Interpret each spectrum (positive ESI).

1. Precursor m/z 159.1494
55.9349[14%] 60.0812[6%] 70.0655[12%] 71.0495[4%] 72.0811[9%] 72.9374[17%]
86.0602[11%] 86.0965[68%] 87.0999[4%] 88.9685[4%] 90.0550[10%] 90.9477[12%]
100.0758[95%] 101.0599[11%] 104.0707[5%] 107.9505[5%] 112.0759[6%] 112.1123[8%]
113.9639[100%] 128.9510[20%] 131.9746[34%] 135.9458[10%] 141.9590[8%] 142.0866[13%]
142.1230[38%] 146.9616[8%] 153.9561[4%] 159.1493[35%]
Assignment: Likely C3:0 Cadaverine, CCC(=O)NCCCCCN (C8H18N2O, [M+H]+). RT = 0.6 min

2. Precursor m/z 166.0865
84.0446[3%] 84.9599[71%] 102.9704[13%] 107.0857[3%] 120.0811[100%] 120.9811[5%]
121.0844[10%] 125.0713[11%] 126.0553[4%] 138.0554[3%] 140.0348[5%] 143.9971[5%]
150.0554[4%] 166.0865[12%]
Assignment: Tentatively Phenylalanine, NC(Cc1ccccc1)C(=O)O or a related isomer (C9H11NO2, [M+H]+). RT = 0.8 min

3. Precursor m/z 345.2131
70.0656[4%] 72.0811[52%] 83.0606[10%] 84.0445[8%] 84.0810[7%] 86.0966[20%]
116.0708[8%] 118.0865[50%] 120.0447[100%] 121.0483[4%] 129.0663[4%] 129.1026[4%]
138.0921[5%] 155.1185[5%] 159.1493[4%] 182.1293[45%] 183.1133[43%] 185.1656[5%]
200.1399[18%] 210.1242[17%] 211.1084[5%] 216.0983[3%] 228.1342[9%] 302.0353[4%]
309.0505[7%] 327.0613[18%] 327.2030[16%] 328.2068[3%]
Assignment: Tentatively Gln-Val-Val, CC(C)C(NC(=O)C(NC(=O)C(N)CCC(N)=O)C(C)C)C(=O)O or a related isomer (C15H28N4O5, [M+H]+). RT = 0.7 min.
Fragment ions: m/z 327.2030 C15H27N4O4+ loss of H2O; m/z 228.1342 C10H18N3O3+; m/z 211.1084 C10H15N2O3+; m/z 210.1242 C10H16N3O2+; m/z 200.1399 C9H18N3O2+; m/z 185.1656 C10H21N2O+; m/z 183.1133 C9H15N2O2+; m/z 182.1293 C9H16N3O+; m/z 155.1185 C8H15N2O+; m/z 138.0921 C8H12NO+; m/z 129.0663 C5H9N2O2+; m/z 120.0447 C7H6NO+; m/z 118.0865 C5H12NO2+; m/z 116.0708 C5H10NO2+; m/z 86.0966 C5H12N+; m/z 84.0810 C5H10N+; m/z 84.0445 C4H6NO+; m/z 83.0606 C4H7N2+; m/z 72.0811 C4H10N+; m/z 70.0656 C4H8N+
Ranked candidates for C15H28N4O5 [M+H]+: Gln-Val-Val, CC(C)C(NC(=O)C(NC(=O)C(N)CCC(N)=O)C(C)C)C(=O)O: 0.39; something else: 0.61

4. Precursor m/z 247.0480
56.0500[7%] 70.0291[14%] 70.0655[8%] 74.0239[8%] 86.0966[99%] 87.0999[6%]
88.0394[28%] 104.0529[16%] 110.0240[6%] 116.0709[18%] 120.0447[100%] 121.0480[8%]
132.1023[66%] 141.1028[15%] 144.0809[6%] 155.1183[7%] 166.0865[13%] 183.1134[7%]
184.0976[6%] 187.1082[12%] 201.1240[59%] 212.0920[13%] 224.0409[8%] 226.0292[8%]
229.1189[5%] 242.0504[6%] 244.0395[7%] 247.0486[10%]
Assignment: Small ions: 116.0709 C5H10NO2+, 110.0240 C5H4NO2+, 88.0394 C3H6NO2+, 74.0239 C2H4NO2+, 70.0655 C4H8N+, 70.0291 C3H4NO+, 56.0500 C3H6N+. RT = 0.7 min

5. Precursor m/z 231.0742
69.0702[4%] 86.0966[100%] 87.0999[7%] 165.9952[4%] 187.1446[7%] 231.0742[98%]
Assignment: Ion formula probably C10H12N2NaO3+. This ion alone may not settle the call. RT = 0.7 min

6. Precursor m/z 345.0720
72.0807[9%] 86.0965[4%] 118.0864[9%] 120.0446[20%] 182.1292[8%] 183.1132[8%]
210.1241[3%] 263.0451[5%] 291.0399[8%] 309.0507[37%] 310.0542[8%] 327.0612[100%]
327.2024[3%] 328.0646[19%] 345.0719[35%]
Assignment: Losses from the precursor: H2O to 327.0612, 2 H2O to 309.0507. Small ions: 118.0864 C5H12NO2+, 72.0807 C4H10N+. RT = 0.8 min

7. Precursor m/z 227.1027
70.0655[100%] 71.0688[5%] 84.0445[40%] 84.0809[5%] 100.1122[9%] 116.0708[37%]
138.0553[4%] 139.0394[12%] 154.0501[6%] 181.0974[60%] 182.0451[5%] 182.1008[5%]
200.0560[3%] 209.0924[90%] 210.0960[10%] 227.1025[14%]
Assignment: Tentatively Cyclo(Pro-Glu), O=C(O)CCC1NC(=O)C2CCCN2C1=O or a related isomer (C10H14N2O4, [M+H]+). Likely class: Carboxylic acids and derivatives. RT = 0.6 min.
Fragment ions: m/z 227.1025 precursor; m/z 209.0924 C10H13N2O3+ loss of H2O; m/z 182.0451 C8H8NO4+ loss of C2H7N; m/z 181.0974 C9H13N2O2+ loss of CH2O2; m/z 154.0501 C7H8NO3+ loss of C3H7NO; m/z 139.0394 C7H7O3+ loss of C3H8N2O; m/z 138.0553 C7H8NO2+ loss of C3H7NO2; m/z 116.0708 C5H10NO2+; m/z 84.0809 C5H10N+; m/z 84.0445 C4H6NO+; m/z 70.0655 C4H8N+
Ranked candidates for C10H14N2O4 [M+H]+: Cyclo(Pro-Glu), O=C(O)CCC1NC(=O)C2CCCN2C1=O: 0.61; CC(C(=O)O)N1CC(=O)N2CCCC2C1=O: 0.04; something else: 0.35

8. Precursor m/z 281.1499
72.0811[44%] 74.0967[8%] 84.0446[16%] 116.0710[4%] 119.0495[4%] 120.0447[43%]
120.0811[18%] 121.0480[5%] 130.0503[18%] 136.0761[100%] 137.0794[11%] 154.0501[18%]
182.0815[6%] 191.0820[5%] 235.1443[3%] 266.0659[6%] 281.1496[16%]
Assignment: Tentatively Val-Tyr, CC(C)C(N)C(=O)NC(Cc1ccc(O)cc1)C(=O)O or a related isomer (C14H20N2O4, [M+H]+). Likely class: Carboxylic acids and derivatives. RT = 0.6 min.
Fragment ions: m/z 281.1496 precursor; m/z 191.0820 C10H11N2O2+ loss of C4H10O2; m/z 182.0815 C9H12NO3+ loss of C5H9NO; m/z 154.0501 C7H8NO3+; m/z 136.0761 C8H10NO+; m/z 130.0503 C5H8NO3+; m/z 120.0811 C8H10N+; m/z 120.0447 C7H6NO+; m/z 119.0495 C8H7O+; m/z 84.0446 C4H6NO+; m/z 74.0967 C4H12N+; m/z 72.0811 C4H10N+
Ranked candidates for C14H20N2O4 [M+H]+: Val-Tyr, CC(C)C(N)C(=O)NC(Cc1ccc(O)cc1)C(=O)O: 0.21; Tyrosyl-Valine, CC(C)C(NC(=O)C(N)Cc1ccc(O)cc1)C(=O)O: 0.05; something else: 0.74

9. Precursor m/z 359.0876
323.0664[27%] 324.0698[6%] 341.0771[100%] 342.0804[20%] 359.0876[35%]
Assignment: Tentative formulas, best first: C17H15N2O7+ (67% of fragment height). Top candidate: [M+H]+ of C17H14N2O7. Assuming C17H15N2O7+: fragments: 341.0771 C17H13N2O6+, 323.0664 C17H11N2O5+. Losses from the precursor: H2O to 341.0771, 2 H2O to 323.0664. RT = 0.7 min

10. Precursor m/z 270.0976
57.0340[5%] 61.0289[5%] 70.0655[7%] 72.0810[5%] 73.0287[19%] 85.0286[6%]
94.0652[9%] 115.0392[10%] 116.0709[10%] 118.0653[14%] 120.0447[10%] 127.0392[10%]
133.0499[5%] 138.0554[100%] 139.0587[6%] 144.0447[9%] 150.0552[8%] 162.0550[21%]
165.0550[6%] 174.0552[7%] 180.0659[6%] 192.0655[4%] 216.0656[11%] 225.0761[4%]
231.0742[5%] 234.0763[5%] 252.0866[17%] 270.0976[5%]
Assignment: Likely Benaxibine, O=C(O)c1ccc(NC2OCC(O)C(O)C2O)cc1 (C12H15NO6, [M+H]+). Likely class: Benzene and substituted derivatives. RT = 0.6 min.
Fragment ions: m/z 270.0976 precursor; m/z 252.0866 C12H14NO5+ loss of H2O; m/z 234.0763 C12H12NO4+ loss of 2 H2O; m/z 225.0761 C11H13O5+ loss of CH3NO; m/z 216.0656 C12H10NO3+ loss of 3 H2O; m/z 192.0655 C10H10NO3+ loss of C2H6O3; m/z 180.0659 C9H10NO3+ loss of C3H6O3; m/z 174.0552 C10H8NO2+ loss of C2H8O4; m/z 165.0550 C9H9O3+; m/z 162.0550 C9H8NO2+; m/z 150.0552 C8H8NO2+; m/z 144.0447 C9H6NO+; m/z 138.0554 C7H8NO2+ from *Nc1ccc(C(=O)O)cc1; m/z 133.0499 C5H9O4+ from *C1OCC(O)C(O)C1O; m/z 127.0392 C6H7O3+; m/z 120.0447 C7H6NO+; m/z 118.0653 C8H8N+; m/z 116.0709 C5H10NO2+; m/z 115.0392 C5H7O3+; m/z 94.0652 C6H8N+; m/z 85.0286 C4H5O2+; m/z 73.0287 C3H5O2+; m/z 72.0810 C4H10N+; m/z 70.0655 C4H8N+; m/z 61.0289 C2H5O2+; m/z 57.0340 C3H5O+
Ranked candidates for C12H15NO6 [M+H]+: Benaxibine, O=C(O)c1ccc(NC2OCC(O)C(O)C2O)cc1: 0.79; O=C(O)c1cccc(NC2OCC(O)C(O)C2O)c1: 0.09; O=C(O)c1ccc(NC2OC(CO)C(O)C2O)cc1: 0.07; something else: 0.05

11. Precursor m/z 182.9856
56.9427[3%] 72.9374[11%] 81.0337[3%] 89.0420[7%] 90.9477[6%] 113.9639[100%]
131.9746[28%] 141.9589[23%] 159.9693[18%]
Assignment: Likely inorganic or metal-containing ion. RT = 0.6 min

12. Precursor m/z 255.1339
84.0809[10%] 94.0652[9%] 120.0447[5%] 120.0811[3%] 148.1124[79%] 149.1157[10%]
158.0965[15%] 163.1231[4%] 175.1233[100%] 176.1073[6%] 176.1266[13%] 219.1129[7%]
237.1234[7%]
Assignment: [M+H]+ of C12H18N2O4; best candidate, uncertain: pyrraline, NC(CCCCn1c(C=O)ccc1CO)C(=O)O. Likely class: Carboxylic acids and derivatives. RT = 0.8 min.
Fragment ions: m/z 237.1234 C12H17N2O3+ loss of H2O; m/z 219.1129 C12H15N2O2+ loss of 2 H2O; m/z 176.1073 C11H14NO+ loss of CH5NO3; m/z 175.1233 C11H15N2+ loss of CH4O4; m/z 158.0965 C11H12N+ loss of CH7NO4; m/z 148.1124 C10H14N+; m/z 120.0447 C7H6NO+; m/z 94.0652 C6H8N+; m/z 84.0809 C5H10N+
Ranked candidates for C12H18N2O4 [M+H]+: pyrraline, NC(CCCCn1c(C=O)ccc1CO)C(=O)O: 0.69; NC(CCCCc1cc(CO)[nH]c1C=O)C(=O)O: 0.04; something else: 0.27

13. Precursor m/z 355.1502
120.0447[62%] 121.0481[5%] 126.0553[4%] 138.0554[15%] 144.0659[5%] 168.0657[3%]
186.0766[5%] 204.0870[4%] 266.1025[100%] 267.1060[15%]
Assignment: Ion C16H23N2O7+, likely [M+H]+ of C16H22N2O7; structure open. Likely class: Benzene and substituted derivatives. RT = 0.7 min.
Fragment ions: m/z 266.1025 C13H16NO5+ loss of C3H7NO2; m/z 204.0870 C8H14NO5+; m/z 186.0766 C8H12NO4+; m/z 144.0659 C6H10NO3+; m/z 138.0554 C7H8NO2+; m/z 120.0447 C7H6NO+
Ranked candidates for C16H22N2O7 [M+H]+: CC(NC(=O)c1ccc(NC2OC(C)C(O)C(O)C2O)cc1)C(=O)O (in silico): 0.15; something else: 0.85

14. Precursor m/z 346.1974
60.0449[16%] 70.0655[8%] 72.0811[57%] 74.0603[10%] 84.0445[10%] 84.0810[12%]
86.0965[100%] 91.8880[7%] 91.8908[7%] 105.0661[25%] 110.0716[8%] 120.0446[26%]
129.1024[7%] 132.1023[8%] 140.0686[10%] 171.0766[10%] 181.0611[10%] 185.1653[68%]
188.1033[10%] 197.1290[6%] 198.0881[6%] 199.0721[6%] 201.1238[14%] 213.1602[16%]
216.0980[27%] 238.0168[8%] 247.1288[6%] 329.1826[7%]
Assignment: Ion C15H28N3O6+, likely [M+H]+ of C15H27N3O6; structure open. Likely class: Polypeptides. RT = 0.7 min.
Fragment ions: m/z 247.1288 C10H19N2O5+ loss of C5H9NO; m/z 216.0980 C8H14N3O4+; m/z 213.1602 C11H21N2O2+; m/z 201.1238 C9H17N2O3+; m/z 199.0721 C8H11N2O4+; m/z 198.0881 C8H12N3O3+; m/z 197.1290 C10H17N2O2+; m/z 188.1033 C7H14N3O3+; m/z 185.1653 C10H21N2O+; m/z 181.0611 C8H9N2O3+; m/z 171.0766 C7H11N2O3+; m/z 132.1023 C6H14NO2+; m/z 129.1024 C6H13N2O+; m/z 120.0446 C7H6NO+; m/z 110.0716 C5H8N3+; m/z 105.0661 C3H9N2O2+; m/z 86.0965 C5H12N+; m/z 84.0810 C5H10N+; m/z 84.0445 C4H6NO+; m/z 74.0603 C3H8NO+; m/z 72.0811 C4H10N+; m/z 70.0655 C4H8N+; m/z 60.0449 C2H6NO+
Ranked candidates for C15H27N3O6 [M+H]+: Val-Leu-Asp, CC(C)CC(NC(=O)C(N)C(C)C)C(=O)NC(CC(=O)O)C(=O)O: 0.11; Val-Ile-Asp, CCC(C)C(NC(=O)C(N)C(C)C)C(=O)NC(CC(=O)O)C(=O)O: 0.05; Leu-Val-Asp, CC(C)CC(N)C(=O)NC(C(=O)NC(CC(=O)O)C(=O)O)C(C)C: 0.03; something else: 0.81

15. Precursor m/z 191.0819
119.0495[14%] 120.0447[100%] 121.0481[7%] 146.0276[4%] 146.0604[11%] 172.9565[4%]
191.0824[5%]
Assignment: [M+H]+ of C10H10N2O2; best candidate, uncertain: 3-methyl-3,4-dihydro-1H-1,4-benzodiazepine-2,5-dione, CC1NC(=O)c2ccccc2NC1=O. RT = 0.7 min.
Fragment ions: m/z 191.0824 precursor; m/z 146.0604 C9H8NO+ loss of CH3NO; m/z 120.0447 C7H6NO+ loss of C3H5NO; m/z 119.0495 C8H7O+ loss of C2H4N2O
Ranked candidates for C10H10N2O2 [M+H]+: 3-methyl-3,4-dihydro-1H-1,4-benzodiazepine-2,5-dione, CC1NC(=O)c2ccccc2NC1=O: 0.55; something else: 0.45

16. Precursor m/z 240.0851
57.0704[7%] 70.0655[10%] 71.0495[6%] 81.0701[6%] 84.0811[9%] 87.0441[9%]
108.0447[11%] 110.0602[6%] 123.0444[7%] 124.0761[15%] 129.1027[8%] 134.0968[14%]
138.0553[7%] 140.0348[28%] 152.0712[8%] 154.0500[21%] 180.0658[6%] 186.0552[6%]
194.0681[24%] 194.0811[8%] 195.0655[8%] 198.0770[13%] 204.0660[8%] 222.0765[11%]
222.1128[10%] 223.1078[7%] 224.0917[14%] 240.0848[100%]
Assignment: Ion C9H15NNaO5+, likely [M+Na]+ of C9H15NO5; structure open. This ion alone may not settle the call. RT = 0.6 min.
Fragment ions: m/z 240.0848 precursor; m/z 198.0770 C9H12NO4+ loss of H3NaO; m/z 180.0658 C9H10NO3+ loss of H5NaO2; m/z 154.0500 C7H8NO3+ loss of C2H7NaO2; m/z 152.0712 C8H10NO2+ loss of CH5NaO3; m/z 140.0348 C6H6NO3+; m/z 138.0553 C7H8NO2+; m/z 124.0761 C7H10NO+; m/z 123.0444 C7H7O2+; m/z 110.0602 C6H8NO+; m/z 108.0447 C6H6NO+; m/z 87.0441 C4H7O2+; m/z 84.0811 C5H10N+; m/z 81.0701 C6H9+; m/z 71.0495 C4H7O+; m/z 70.0655 C4H8N+; m/z 57.0704 C4H9+

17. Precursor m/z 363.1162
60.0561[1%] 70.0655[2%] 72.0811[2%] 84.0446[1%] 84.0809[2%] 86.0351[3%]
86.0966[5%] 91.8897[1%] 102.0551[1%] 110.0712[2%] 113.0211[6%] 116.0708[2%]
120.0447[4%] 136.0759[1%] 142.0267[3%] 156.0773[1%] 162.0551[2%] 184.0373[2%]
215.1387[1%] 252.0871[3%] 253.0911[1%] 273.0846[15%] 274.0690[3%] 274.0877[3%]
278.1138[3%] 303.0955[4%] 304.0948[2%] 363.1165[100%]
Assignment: Ion C15H20N2NaO7+, likely [M+Na]+ of C15H20N2O7; structure open. Likely class: Benzene and substituted derivatives. This ion alone may not settle the call. RT = 0.6 min.
Fragment ions: m/z 363.1165 precursor; m/z 303.0955 C13H16N2NaO5+ loss of C2H4O2; m/z 278.1138 C13H19NaO5+•; m/z 274.0690 C12H13NNaO5+ loss of C3H7NO2; m/z 273.0846 C12H14N2NaO4+ loss of C3H6O3; m/z 252.0871 C12H14NO5+; m/z 184.0373 C9H7NNaO2+; m/z 162.0551 C9H8NO2+; m/z 142.0267 C7H5NNaO+; m/z 136.0759 C8H10NO+; m/z 120.0447 C7H6NO+; m/z 116.0708 C5H10NO2+; m/z 113.0211 C3H6NaO3+; m/z 102.0551 C4H8NO2+; m/z 86.0966 C5H12N+; m/z 84.0809 C5H10N+; m/z 84.0446 C4H6NO+; m/z 72.0811 C4H10N+; m/z 70.0655 C4H8N+

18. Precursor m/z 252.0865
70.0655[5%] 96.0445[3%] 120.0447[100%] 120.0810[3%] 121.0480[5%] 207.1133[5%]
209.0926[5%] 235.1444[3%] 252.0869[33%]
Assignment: Composition C12H14NO5+; not identified further. A better scan would help confirm this. RT = 0.6 min.
Fragment ions: m/z 252.0869 precursor; m/z 120.0447 C7H6NO+; m/z 70.0655 C4H8N+

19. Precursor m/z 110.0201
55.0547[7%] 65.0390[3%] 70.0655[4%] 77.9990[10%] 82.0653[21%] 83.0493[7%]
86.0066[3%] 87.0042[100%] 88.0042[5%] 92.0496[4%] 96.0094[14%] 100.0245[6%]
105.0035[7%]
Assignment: Likely magnesium adduct ion: MgC2H4N3O+. RT = 0.7 min

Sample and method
Source: Homo sapiens
Mass spectrometer: Q Exactive
Preparation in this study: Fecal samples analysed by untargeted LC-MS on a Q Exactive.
Material: feces
Clinical group: inflammatory bowel disease
Data set: IBD Stool Samples Metabolomics
